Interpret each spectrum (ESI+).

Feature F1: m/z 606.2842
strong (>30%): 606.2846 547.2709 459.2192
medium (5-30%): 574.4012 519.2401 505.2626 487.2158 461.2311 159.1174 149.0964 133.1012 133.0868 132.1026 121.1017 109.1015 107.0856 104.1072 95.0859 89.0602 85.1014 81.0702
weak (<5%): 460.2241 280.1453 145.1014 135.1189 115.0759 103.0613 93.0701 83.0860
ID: Low-mass fragments fit 109.1015 C8H13+, 104.1072 C5H14NO+, 95.0859 C7H11+. Often a marker: 104.1072 (choline); isomers are possible. RT 714 s.

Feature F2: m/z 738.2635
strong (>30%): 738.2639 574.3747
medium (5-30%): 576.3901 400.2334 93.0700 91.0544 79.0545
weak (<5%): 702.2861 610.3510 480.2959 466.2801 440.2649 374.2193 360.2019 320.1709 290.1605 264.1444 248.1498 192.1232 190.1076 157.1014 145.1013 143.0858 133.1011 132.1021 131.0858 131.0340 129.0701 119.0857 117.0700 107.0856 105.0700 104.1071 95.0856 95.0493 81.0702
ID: Low-mass fragments fit 93.0700 C7H9+, 91.0544 C7H7+, 79.0545 C6H7+. RT 707 s.

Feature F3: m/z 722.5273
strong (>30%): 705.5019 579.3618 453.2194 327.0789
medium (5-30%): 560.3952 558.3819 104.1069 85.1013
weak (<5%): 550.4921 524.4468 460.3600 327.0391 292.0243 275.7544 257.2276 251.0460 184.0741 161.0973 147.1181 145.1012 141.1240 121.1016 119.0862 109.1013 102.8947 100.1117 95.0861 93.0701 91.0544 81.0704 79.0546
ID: Mass differences fit NH3 to 705.5019. Ion formula probably C45H73NO4P+. Confidence 0.51. RT 714 s.
Chance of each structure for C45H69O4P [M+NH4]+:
- tris(4-nonylphenyl) phosphate, CCCCCCCCCc1ccc(OP(=O)(Oc2ccc(CCCCCCCCC)cc2)Oc2ccc(CCCCCCCCC)cc2)cc1 0.20
- tris(2-nonylphenyl) phosphate, CCCCCCCCCc1ccccc1OP(=O)(Oc1ccccc1CCCCCCCCC)Oc1ccccc1CCCCCCCCC 0.05
- (3-nonylphenyl) bis(4-nonylphenyl) phosphate, CCCCCCCCCc1ccc(OP(=O)(Oc2ccc(CCCCCCCCC)cc2)Oc2cccc(CCCCCCCCC)c2)cc1 0.03
- CC(C)CCCCCCc1ccc(OP(=O)(Oc2ccc(CCCCCCC(C)C)cc2)Oc2ccc(CCCCCCC(C)C)cc2)cc1 (in silico) 0.03
- other 0.69

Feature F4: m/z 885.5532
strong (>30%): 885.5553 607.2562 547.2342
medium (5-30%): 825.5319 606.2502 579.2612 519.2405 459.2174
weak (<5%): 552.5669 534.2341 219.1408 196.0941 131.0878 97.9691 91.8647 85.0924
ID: C55H73N4O6+; most likely C55H72N4O6 as [M+H]+. No structure assigned. Class: Tetrapyrroles and derivatives. Confidence 0.82. RT 712 s.
Chance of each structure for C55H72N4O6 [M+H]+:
- Pheophytin-b, C=Cc1c(C)c2cc3nc(c4c5[nH]c(cc6nc(cc1[nH]2)C(C=O)=C6CC)c(C)c5C(=O)C4C(=O)OC)C(CCC(=O)OCC=C(C)CCCC(C)CCCC(C)CCCC(C)C)C3C 0.55
- other 0.45

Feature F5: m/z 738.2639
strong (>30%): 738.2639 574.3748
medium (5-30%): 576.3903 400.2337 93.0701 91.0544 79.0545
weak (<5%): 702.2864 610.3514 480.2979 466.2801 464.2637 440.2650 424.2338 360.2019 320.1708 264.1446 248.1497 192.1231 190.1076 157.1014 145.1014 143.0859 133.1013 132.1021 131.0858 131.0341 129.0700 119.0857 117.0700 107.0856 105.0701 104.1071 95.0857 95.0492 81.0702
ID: Low-mass fragments fit 93.0701 C7H9+, 91.0544 C7H7+, 79.0545 C6H7+. RT 713 s.

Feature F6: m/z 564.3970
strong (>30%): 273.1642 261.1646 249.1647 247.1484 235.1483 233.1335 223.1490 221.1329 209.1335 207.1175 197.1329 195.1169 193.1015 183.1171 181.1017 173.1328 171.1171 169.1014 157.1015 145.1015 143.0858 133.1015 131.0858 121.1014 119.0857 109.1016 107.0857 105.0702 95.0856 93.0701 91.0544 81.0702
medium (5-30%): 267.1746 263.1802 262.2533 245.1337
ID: Low-mass fragments fit 157.1015 C12H13+, 143.0858 C11H11+, 119.0857 C9H11+. RT 718 s.

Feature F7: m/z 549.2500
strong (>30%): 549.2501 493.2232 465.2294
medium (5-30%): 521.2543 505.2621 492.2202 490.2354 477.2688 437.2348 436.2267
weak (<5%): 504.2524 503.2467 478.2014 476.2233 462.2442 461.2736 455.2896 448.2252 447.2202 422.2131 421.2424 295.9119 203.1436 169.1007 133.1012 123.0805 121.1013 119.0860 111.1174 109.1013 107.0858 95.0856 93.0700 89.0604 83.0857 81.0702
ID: Mass differences fit CO to 521.2543. Low-mass fragments fit 109.1013 C8H13+, 95.0856 C7H11+, 81.0702 C6H9+. RT 707 s.

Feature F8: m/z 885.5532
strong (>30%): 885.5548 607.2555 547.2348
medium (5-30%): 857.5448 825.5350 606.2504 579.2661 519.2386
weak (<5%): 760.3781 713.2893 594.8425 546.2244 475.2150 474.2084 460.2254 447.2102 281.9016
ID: Fragment formulas: 607.2555 C35H35N4O6+, 547.2348 C33H31N4O4+. C55H73N4O6+; most likely C55H72N4O6 as [M+H]+. No structure assigned. Class: Tetrapyrroles and derivatives. Confidence 0.82. RT 707 s.
Chance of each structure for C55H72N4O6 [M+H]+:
- Pheophytin-b, C=Cc1c(C)c2cc3nc(c4c5[nH]c(cc6nc(cc1[nH]2)C(C=O)=C6CC)c(C)c5C(=O)C4C(=O)OC)C(CCC(=O)OCC=C(C)CCCC(C)CCCC(C)CCCC(C)C)C3C 0.56
- other 0.44

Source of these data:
Source given for the study: environmental samples
Mass spectrometer: Q Exactive
Run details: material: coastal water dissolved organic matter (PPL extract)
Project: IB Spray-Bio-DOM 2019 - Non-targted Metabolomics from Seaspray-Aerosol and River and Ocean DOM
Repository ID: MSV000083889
